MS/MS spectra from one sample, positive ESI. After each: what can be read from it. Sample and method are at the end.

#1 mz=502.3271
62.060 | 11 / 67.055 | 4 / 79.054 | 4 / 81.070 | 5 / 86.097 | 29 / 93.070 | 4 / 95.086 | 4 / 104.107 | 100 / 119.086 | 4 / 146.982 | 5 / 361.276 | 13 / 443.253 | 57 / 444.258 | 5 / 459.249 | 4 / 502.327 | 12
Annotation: Precursor loses C3H9N to 443.253. C24H50NNaO6P+; most likely C24H50NO6P as [M+Na]+. No structure assigned. Likely class: Glycerophospholipids. (p = 0.97). tR 6.3 min.

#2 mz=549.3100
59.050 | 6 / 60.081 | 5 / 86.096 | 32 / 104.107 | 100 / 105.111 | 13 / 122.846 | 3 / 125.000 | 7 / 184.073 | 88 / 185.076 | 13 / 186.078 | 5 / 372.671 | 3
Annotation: By mass alone: 104.107 C5H14NO+, 86.096 C5H12N+, 59.050 C3H7O+. Commonly read as 104.107 (choline), though other structures fit. tR 6.3 min.

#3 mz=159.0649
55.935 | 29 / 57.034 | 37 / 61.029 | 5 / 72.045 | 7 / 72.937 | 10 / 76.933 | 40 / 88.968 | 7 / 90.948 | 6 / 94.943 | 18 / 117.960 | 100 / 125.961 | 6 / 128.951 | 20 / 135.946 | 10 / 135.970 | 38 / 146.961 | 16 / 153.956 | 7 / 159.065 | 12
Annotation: Ion formula probably C7H11O4+. This scan alone may not settle the call. Some main peaks are unassigned, so the spectrum may be mixed. tR 6.3 min.

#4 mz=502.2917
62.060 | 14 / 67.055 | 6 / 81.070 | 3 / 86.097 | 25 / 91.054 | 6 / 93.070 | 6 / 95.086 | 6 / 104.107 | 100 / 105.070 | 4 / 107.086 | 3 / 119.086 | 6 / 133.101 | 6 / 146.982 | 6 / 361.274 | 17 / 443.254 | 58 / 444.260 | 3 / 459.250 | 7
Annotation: Precursor loses C2H8NO4P to 361.274. C23H46NNaO7P+; most likely C23H46NO7P as [M+Na]+. No structure assigned. This scan alone may not settle the call. (p = 0.74). tR 6.3 min.

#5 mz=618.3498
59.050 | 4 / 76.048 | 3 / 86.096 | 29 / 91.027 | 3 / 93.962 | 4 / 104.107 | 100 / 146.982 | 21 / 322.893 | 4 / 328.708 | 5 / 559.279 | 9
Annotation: Assigned ions: 104.107 C5H14NO+, 86.096 C5H12N+. Probably LPC 24:6, C32H54NO7P, as [M+Na]+. (p = 0.81). tR 6.3 min.

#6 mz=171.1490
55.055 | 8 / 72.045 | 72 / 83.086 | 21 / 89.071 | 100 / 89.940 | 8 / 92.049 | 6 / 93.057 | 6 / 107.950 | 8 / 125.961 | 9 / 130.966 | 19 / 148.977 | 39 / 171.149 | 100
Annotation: Tentatively 3-Cyclohexyl-1,1-dimethylurea, CN(C)C(=O)NC1CCCCC1 (C9H18N2O, [M+H]+). (p = 0.58). tR 6.4 min.
Chance of each structure for C9H18N2O [M+H]+: 3-Cyclohexyl-1,1-dimethylurea, CN(C)C(=O)NC1CCCCC1, p=58%; not listed, p=42%

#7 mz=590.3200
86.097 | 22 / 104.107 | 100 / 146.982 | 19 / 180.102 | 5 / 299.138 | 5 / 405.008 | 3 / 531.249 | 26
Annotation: Precursor loses C3H9N to 531.249. Fragments: 531.249 C27H41NaO7P+, 299.138 C13H25NaO4P+, 180.102 C10H14NO2+, 146.982 C2H5NaO4P+, 104.107 C5H14NO+, 86.097 C5H12N+. Tentatively the lipid LPC 22:6 (C30H50NO7P, [M+Na]+). (p = 0.60). tR 6.4 min.

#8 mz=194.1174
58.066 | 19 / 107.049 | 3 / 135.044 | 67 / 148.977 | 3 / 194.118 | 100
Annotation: Precursor loses C3H9N to 135.044. Tentatively (4-carboxyphenyl)methyl-trimethylazanium, C[N+](C)(C)Cc1ccc(C(=O)O)cc1 (C11H16NO2, [M]+). (p = 0.58). tR 6.4 min.
Chance of each structure for C11H16NO2 [M]+: (4-carboxyphenyl)methyl-trimethylazanium, C[N+](C)(C)Cc1ccc(C(=O)O)cc1, p=58%; (3-carboxyphenyl)methyl-trimethylazanium, C[N+](C)(C)Cc1cccc(C(=O)O)c1, p=6%; not listed, p=36%

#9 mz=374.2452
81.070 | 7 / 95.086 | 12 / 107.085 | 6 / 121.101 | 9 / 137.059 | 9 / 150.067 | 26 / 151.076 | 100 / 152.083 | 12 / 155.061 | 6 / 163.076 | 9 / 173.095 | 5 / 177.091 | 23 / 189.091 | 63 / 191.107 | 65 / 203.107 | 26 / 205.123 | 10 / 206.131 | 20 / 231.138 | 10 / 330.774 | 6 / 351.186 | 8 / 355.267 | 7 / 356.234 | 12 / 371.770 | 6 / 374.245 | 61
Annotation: Precursor loses H2O to 356.234. By mass alone: 151.076 C9H11O2+, 121.101 C9H13+, 107.085 C8H11+, 95.086 C7H11+, 81.070 C6H9+. Ranked ion formulas (unconfirmed): C19H37NO4P+ (score 0.57, explains 88%). The first would be C19H36NO4P as [M+H]+. tR 6.4 min.

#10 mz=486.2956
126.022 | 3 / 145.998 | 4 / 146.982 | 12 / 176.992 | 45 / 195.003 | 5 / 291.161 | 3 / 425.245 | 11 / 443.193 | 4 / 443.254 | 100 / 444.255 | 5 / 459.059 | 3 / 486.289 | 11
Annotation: Probably LPE O-18:2, C23H46NO6P, as [M+Na]+. (p = 0.89). tR 6.4 min.

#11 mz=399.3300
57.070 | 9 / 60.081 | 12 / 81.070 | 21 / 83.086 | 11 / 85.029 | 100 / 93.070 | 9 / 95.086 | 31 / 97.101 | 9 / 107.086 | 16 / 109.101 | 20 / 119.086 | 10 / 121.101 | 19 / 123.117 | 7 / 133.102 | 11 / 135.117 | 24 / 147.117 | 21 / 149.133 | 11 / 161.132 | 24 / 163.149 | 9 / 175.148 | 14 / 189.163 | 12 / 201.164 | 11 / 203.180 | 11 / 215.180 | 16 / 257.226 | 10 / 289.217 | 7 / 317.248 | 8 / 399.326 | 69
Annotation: By mass alone: 161.132 C12H17+, 147.117 C11H15+, 135.117 C10H15+, 121.101 C9H13+, 109.101 C8H13+, 95.086 C7H11+, 85.029 C4H5O2+, 81.070 C6H9+. Commonly read as 85.029 (the acylcarnitine marker), though other structures fit. tR 6.5 min.

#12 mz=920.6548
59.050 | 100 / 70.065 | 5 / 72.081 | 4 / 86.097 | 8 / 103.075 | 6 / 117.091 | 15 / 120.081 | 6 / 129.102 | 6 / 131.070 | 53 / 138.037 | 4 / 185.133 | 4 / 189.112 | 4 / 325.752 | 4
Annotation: By mass alone: 131.070 C6H11O3+, 129.102 C6H13N2O+, 120.081 C8H10N+, 117.091 C6H13O2+, 103.075 C5H11O2+, 86.097 C5H12N+, 70.065 C4H8N+, 59.050 C3H7O+. tR 6.5 min.

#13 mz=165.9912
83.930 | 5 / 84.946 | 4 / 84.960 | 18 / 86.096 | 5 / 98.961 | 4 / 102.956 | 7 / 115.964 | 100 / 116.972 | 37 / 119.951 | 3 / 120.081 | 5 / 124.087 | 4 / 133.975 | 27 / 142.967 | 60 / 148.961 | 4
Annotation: Reads as inorganic or metal-containing ion. (p = 0.80). tR 6.6 min.

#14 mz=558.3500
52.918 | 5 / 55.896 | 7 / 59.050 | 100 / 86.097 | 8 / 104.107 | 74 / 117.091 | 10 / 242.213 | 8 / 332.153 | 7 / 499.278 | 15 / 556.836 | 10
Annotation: Precursor loses C3H9N to 499.278. C27H54NNaO7P+; most likely C27H54NO7P as [M+Na]+. No structure assigned. Likely class: Glycerophospholipids. This scan alone may not settle the call. (p = 0.81). tR 6.6 min.

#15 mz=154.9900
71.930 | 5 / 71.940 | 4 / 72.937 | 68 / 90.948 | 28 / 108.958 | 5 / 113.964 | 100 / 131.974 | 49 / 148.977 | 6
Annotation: Reads as inorganic or metal-containing ion. (p = 0.80). tR 6.6 min.

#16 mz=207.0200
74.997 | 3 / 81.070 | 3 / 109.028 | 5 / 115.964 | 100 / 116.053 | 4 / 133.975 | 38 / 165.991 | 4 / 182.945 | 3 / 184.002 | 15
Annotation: Reads as inorganic or metal-containing ion. This scan alone may not settle the call. (p = 0.78). tR 6.6 min.

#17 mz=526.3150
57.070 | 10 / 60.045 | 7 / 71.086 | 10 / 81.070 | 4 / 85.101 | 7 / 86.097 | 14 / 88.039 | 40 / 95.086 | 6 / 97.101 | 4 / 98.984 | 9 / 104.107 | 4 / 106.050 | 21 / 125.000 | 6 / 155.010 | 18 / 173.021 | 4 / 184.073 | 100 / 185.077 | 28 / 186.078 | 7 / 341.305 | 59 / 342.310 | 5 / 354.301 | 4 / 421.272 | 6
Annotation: Fragment formulas: 341.305 C21H41O3+, 184.073 C5H15NO4P+, 155.010 C3H8O5P+, 106.050 C3H8NO3+, 88.039 C3H6NO2+, 86.097 C5H12N+. Tentatively the lipid LPS 18:0 (C24H48NO9P, [M+H]+). (p = 0.55). tR 6.6 min.

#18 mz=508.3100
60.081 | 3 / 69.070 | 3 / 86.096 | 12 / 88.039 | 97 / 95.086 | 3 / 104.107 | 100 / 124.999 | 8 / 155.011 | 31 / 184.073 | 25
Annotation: By mass alone: 104.107 C5H14NO+, 88.039 C3H6NO2+, 86.096 C5H12N+. Commonly read as 104.107 (choline), though other structures fit. tR 6.7 min.

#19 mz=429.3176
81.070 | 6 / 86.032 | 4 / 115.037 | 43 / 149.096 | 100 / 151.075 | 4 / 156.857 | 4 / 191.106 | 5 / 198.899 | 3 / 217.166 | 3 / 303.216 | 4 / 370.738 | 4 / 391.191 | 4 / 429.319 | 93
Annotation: Main product ions: 149.096 C10H13O+, 115.037 C3H8NaO3+, 81.070 C6H9+. C22H46NaO6+; most likely C22H46O6 as [M+Na]+. No structure assigned. (p = 0.72). tR 6.7 min.

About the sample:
Species: Mus musculus
Instrument: Q Exactive
Material: caecum
Method: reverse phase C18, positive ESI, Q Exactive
Extract: methanol-water (1:1)
Data set: ABX 3D Mouse Plates 1-16
Accession: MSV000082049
